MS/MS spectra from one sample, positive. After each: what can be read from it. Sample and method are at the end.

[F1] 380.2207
1. 187.1492(1000) "C14H19+"
2. 86.1037(185)
3. 142.1284(173)
4. 101.0777(104)
5. 188.1529(90)
6. 143.1250(77)
7. 120.0871(73)
8. 215.1439(46) "C15H19O+"
9. 166.0910(38)
10. 169.1398(36)
11. 110.0769(33)
12. 74.0679(25)
13. 126.1342(24)
14. 124.1177(21)
15. 136.0818(21)
16. 256.0532(21)
-> Likely formula C19H29N3O5 ([M+H]+, ion C19H30N3O5+). Likely class: Polypeptides. Retention 3.5 min.
Structure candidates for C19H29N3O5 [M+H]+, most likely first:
Thr-Leu-Phe, CC(C)CC(NC(=O)C(N)C(C)O)C(=O)NC(Cc1ccccc1)C(=O)O (0.12)
Thr-Ile-Phe, CCC(C)C(NC(=O)C(N)C(C)O)C(=O)NC(Cc1ccccc1)C(=O)O (0.11)
not listed (0.77)

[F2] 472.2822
1. 236.1325(1000)
2. 206.1224(947)
3. 472.2826(580) "C26H38N3O5+ precursor"
4. 137.0657(275)
5. 235.1482(184) "C18H19+"
6. 277.1957(179) "C21H25+"
7. 307.2069(175) "C22H27O+"
8. 455.2562(154) "C26H35N2O5+"
9. 205.1384(153)
10. 207.1249(147)
11. 237.1361(143)
12. 306.2217(139)
13. 276.2115(130)
14. 72.0888(128)
15. 324.2319(103)
16. 294.2217(100)
17. 107.0559(97)
18. 220.1378(77)
19. 250.1468(72) "C14H20NO3+"
20. 86.1034(71)
21. 456.2613(66)
22. 179.0751(57)
-> Ion formula probably C26H38N3O5+. Retention 3.5 min.
Structure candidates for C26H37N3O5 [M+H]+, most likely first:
COc1cc(CCC(=O)NCCCN(CCCCN)C(=O)CCc2ccc(O)cc2)ccc1O (in silico) (0.07)
COc1cc(CCC(=O)NCCCCNCCCNC(=O)CCc2ccc(O)cc2)ccc1O (in silico) (0.03)
not listed (0.90)

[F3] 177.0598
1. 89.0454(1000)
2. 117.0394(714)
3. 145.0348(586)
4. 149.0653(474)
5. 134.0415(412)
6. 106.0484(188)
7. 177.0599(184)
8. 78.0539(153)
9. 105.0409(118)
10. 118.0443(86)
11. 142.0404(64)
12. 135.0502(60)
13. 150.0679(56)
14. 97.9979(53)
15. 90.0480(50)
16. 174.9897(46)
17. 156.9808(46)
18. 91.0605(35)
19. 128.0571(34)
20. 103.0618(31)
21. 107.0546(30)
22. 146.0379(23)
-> Ion formula probably C7H13O3S+. A better scan would help confirm this. Some main peaks are unassigned, so the spectrum may be mixed. Retention 3.5 min.

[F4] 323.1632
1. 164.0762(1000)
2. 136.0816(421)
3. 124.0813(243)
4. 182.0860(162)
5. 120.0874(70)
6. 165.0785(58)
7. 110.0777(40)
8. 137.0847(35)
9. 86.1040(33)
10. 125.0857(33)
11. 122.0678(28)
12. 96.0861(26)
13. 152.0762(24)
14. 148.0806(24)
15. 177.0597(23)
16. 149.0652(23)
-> Ion formula probably C16H23N2O5+. A better scan would help confirm this. Some main peaks are unassigned, so the spectrum may be mixed. Retention 3.5 min.

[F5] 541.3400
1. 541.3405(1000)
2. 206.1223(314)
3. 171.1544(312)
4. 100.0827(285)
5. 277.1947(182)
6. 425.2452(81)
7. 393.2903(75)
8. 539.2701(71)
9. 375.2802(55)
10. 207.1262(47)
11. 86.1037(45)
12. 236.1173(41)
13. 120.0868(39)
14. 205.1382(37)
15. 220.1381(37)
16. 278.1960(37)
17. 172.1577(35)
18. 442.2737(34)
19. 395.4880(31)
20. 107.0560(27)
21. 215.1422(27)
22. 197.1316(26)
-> Ion formula probably C30H45N4O5+. A better scan would help confirm this. Retention 3.5 min.

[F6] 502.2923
1. 236.1325(1000)
2. 502.2934(427) "C27H40N3O6+ precursor"
3. 137.0658(188)
4. 307.2061(178)
5. 86.1030(152)
6. 235.1489(152) "C18H19+"
7. 237.1358(148)
8. 306.2229(115) "C22H28N+"
9. 423.3267(102)
10. 120.0871(100)
11. 324.2335(98) "C22H30NO+"
12. 245.1545(95) "C16H21O2+"
13. 279.1381(94)
14. 485.2672(92) "C27H37N2O6+"
15. 206.1218(76)
16. 253.1608(67) "C18H21O+"
17. 250.1472(65) "C14H20NO3+"
18. 132.0712(62)
19. 72.0882(60)
20. 129.1071(59)
21. 110.0777(59)
22. 130.0919(54)
-> Ion formula probably C27H40N3O6+. Retention 3.5 min.
Structure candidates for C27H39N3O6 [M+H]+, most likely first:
COc1cc(CCC(=O)NCCCN(CCCCN)C(=O)CCc2ccc(O)c(OC)c2)ccc1O (in silico) (0.09)
COc1cc(CCC(=O)NCCCCNCCCNC(=O)CCc2ccc(O)c(OC)c2)ccc1O (in silico) (0.04)
not listed (0.87)

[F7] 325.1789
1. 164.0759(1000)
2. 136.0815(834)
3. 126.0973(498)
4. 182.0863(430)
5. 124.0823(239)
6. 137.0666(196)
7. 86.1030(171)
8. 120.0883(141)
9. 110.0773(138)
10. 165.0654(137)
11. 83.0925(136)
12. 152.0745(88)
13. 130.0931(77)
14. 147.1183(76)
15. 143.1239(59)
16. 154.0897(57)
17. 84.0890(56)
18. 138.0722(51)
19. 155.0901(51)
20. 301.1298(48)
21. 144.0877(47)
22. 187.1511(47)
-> Ion formula probably C16H25N2O5+. This spectrum alone may not be enough to confirm it. Some main peaks are unassigned, so the spectrum may be mixed. Retention 3.5 min.

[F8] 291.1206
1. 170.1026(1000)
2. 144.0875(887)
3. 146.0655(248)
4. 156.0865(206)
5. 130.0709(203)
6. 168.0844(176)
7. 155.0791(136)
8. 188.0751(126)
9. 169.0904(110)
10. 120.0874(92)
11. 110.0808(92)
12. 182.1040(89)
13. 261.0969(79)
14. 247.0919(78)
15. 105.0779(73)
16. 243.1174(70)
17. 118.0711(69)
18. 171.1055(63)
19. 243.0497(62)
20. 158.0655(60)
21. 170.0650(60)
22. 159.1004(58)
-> Ion formula probably C15H19N2O2S+. A better scan would help confirm this. Some main peaks are unassigned, so the spectrum may be mixed. Retention 3.5 min.

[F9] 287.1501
1. 287.1507(1000) "C12H24NaO6+ precursor"
2. 215.1304(647) "C11H19O4+"
3. 108.0504(162)
4. 156.0173(100)
5. 110.0785(98)
6. 84.0884(72)
7. 92.0560(69)
8. 86.1034(64)
9. 285.1625(63)
10. 216.1341(50)
11. 130.0725(49)
12. 93.0755(47)
13. 107.0553(46)
14. 175.1160(41)
15. 120.0867(39)
16. 243.0838(39) "C9H16NaO6+"
17. 135.0899(32)
18. 158.0672(31)
19. 137.0703(30)
20. 137.1120(30)
21. 129.0752(30)
22. 203.1468(29)
-> Likely formula C12H24O6 ([M+Na]+, ion C12H24NaO6+). A better scan would help confirm this. Retention 3.6 min.
Structure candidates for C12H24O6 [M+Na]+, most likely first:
3-[2-[2-(2-propoxyethoxy)ethoxy]ethoxy]propanoic acid, CCCOCCOCCOCCOCCC(=O)O (0.39)
not listed (0.61)

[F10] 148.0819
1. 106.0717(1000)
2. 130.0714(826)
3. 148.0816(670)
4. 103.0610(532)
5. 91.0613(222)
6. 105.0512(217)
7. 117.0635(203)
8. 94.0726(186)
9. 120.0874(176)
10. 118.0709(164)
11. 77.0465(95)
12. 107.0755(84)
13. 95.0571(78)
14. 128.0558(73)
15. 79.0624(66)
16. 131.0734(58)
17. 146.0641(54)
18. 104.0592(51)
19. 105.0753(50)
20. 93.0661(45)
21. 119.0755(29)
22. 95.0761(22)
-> Mass differences fit H2O to 130.0714, CO to 120.0874, C2H2O to 106.0717, CH3NO to 103.0610. No formula scored well. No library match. Retention 3.6 min.

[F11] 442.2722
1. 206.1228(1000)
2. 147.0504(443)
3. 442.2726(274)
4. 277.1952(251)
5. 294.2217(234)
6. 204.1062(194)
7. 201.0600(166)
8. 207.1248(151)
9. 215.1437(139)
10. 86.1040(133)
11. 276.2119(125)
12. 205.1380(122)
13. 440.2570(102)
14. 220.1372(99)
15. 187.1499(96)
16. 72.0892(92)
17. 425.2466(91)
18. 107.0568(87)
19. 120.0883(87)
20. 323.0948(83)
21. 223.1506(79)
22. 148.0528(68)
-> Composition C25H36N3O4+; not identified further. A better scan would help confirm this. Some main peaks are unassigned, so the spectrum may be mixed. Retention 3.6 min.

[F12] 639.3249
1. 263.1429(1000)
2. 295.1686(641)
3. 313.1801(625)
4. 236.1178(456) "C15H14N3+"
5. 331.1892(455) "C15H27N2O6+"
6. 323.1640(437)
7. 116.0769(407)
8. 265.1588(391)
9. 293.1537(327)
10. 341.1748(326)
11. 218.1072(319)
12. 120.0873(291)
13. 279.1383(267)
14. 470.2305(238)
15. 349.2002(225)
16. 440.2216(220)
17. 359.1848(215)
18. 251.1436(211) "C18H19O+"
19. 297.1488(193)
20. 187.1491(191) "C14H19+"
21. 200.0964(185)
22. 264.1460(175)
-> Ion formula probably C30H47N4O11+. Retention 3.6 min.
Structure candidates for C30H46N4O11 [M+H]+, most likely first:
CC(C)CC(NC(=O)C(NCC(=O)C(O)C(O)C(O)CO)C(C)O)C(=O)NC(Cc1ccccc1)C(=O)N1CCCC1C(=O)O (in silico) (0.14)
not listed (0.86)

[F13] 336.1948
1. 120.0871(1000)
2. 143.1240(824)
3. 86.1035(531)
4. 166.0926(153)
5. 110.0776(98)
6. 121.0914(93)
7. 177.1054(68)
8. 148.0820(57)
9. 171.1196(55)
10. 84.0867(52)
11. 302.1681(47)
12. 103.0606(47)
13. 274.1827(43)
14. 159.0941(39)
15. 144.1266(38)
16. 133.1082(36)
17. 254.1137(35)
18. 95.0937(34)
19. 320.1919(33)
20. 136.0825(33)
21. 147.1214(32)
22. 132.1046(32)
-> Composition C17H26N3O4+; not identified further. Some main peaks are unassigned, so the spectrum may be mixed. Retention 3.6 min.

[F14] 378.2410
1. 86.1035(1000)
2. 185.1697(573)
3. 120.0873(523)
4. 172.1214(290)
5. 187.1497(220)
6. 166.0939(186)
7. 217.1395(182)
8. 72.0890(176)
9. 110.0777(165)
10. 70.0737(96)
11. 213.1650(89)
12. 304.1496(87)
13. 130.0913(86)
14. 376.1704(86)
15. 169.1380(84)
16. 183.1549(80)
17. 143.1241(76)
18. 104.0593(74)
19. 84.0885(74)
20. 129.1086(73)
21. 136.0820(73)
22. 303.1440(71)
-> Ion formula probably C20H32N3O4+. Some main peaks are unassigned, so the spectrum may be mixed. Retention 3.6 min.

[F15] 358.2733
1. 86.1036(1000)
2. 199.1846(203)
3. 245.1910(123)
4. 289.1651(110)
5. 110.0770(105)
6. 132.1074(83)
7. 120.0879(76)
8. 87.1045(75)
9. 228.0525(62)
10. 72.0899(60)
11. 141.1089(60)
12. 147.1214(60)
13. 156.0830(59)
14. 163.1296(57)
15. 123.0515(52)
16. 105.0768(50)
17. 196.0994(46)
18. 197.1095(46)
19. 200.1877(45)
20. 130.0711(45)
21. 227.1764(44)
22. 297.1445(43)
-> Ion formula probably C18H36N3O4+. Some main peaks are unassigned, so the spectrum may be mixed. Retention 3.7 min.

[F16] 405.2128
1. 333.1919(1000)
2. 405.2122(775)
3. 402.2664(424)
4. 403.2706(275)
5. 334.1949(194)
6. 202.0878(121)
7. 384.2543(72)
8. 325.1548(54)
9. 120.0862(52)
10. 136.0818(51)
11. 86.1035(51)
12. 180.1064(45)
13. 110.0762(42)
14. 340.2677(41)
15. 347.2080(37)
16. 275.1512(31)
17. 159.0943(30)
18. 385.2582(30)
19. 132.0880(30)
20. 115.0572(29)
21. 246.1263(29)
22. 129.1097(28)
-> Likely formula C17H34O9 ([M+Na]+, ion C17H34NaO9+). Retention 3.7 min.

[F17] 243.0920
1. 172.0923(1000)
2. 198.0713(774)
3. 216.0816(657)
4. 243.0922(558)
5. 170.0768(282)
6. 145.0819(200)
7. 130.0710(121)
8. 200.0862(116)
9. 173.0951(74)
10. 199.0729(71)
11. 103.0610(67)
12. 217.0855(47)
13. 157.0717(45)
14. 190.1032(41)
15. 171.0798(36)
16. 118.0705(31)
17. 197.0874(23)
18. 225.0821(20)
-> Ion formula probably C17H11N2+. Possibly formed in the source. Some main peaks are unassigned, so the spectrum may be mixed. Retention 3.8 min.

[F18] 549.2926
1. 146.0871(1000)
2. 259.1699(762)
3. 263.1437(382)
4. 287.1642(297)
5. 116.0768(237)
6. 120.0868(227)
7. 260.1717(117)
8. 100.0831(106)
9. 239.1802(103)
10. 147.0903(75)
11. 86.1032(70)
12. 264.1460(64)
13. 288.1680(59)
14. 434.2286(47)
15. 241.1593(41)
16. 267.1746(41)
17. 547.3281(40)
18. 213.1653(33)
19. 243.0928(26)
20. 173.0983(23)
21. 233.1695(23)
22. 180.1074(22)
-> Ion formula probably C27H41N4O8+. Retention 3.8 min.

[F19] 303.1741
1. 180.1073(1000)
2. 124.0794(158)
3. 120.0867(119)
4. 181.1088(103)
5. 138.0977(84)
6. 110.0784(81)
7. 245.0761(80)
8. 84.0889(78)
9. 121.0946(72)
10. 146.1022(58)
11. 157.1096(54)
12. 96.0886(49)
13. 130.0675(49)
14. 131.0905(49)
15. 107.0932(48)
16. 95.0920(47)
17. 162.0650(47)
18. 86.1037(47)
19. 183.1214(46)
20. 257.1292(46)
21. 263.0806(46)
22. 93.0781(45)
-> Ion formula probably C17H23N2O3+. A better scan would help confirm this. Some main peaks are unassigned, so the spectrum may be mixed. Retention 3.8 min.

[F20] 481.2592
1. 481.2607(1000)
2. 356.2468(977) "C19H34NO5+"
3. 126.0280(530)
4. 180.1070(410) "C7H18NO2S+"
5. 231.1643(315)
6. 85.0357(313)
7. 110.0780(296)
8. 225.1643(278) "C17H21+"
9. 156.0840(224) "C8H14NS+"
10. 302.1459(220) "C14H24NO4S+"
11. 357.2475(213)
12. 120.0869(207)
13. 269.1808(179)
14. 173.1349(141) "C13H17+"
15. 167.1497(140)
16. 136.0822(139)
17. 149.1384(138)
18. 86.1036(135)
19. 144.1072(129)
20. 187.1489(126) "C14H19+"
21. 436.2820(108)
22. 355.2626(107) "C19H35N2O4+"
-> Likely formula C21H40N2O8S ([M+H]+, ion C21H41N2O8S+). A better scan would help confirm this. Retention 3.8 min.
Structure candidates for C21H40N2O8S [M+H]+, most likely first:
C[N+](C)(C)CC(CC(=O)[O-])OC(=O)CCCCCCCCCCC(=O)NCCS(=O)(=O)O (in silico) (0.18)
not listed (0.82)

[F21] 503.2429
1. 148.0102(1000)
2. 503.2409(385)
3. 444.1707(343) "C18H31NNaO8S+"
4. 136.0825(283)
5. 120.0873(280)
6. 86.1034(270)
7. 319.1585(260)
8. 173.1336(218) "C13H17+"
9. 342.1388(183) "C14H25NNaO5S+"
10. 159.0974(181) "C7H15N2S+"
11. 244.1693(172)
12. 156.0851(158) "C8H14NS+"
13. 180.1087(152)
14. 201.1288(146) "C14H17O+"
15. 110.0765(136)
16. 501.2961(136)
17. 238.0790(129)
18. 229.1601(123) "C16H21O+"
19. 166.0892(115) "C6H16NO2S+"
20. 144.1067(108)
21. 84.0892(106)
22. 234.1500(100)
-> Likely formula C21H40N2O8S ([M+Na]+, ion C21H40N2NaO8S+). A better scan would help confirm this. Retention 3.9 min.
Structure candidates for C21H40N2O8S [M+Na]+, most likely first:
C[N+](C)(C)CC(CC(=O)[O-])OC(=O)CCCCCCCCCCC(=O)NCCS(=O)(=O)O (in silico) (0.18)
not listed (0.82)

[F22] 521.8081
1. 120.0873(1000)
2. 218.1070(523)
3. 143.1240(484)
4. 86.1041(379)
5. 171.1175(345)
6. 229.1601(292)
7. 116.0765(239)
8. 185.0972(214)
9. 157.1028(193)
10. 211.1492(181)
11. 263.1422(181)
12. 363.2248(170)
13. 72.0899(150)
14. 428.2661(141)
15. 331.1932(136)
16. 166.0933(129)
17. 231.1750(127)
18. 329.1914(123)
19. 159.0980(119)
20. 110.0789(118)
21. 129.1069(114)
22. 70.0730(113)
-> Small ions: 157.1028 C12H13+. No formula scored well. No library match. Retention 3.9 min.

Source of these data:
Source: Mus musculus
Instrument: impact
Preparation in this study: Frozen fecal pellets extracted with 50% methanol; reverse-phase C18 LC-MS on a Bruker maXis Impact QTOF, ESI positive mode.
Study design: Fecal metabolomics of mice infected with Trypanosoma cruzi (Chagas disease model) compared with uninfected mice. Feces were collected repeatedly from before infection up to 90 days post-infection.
Run details: infection phase: post; material: feces; latitude and longitude as deposited: 32.84 N, 117.26 W; health: Chagas disease (infected); extract: 50% methanol; time: day 24 post-infection; method: LC-MS C18 positive ESI, maXis Impact; treatment: Trypanosoma cruzi infection (CL+Luc)
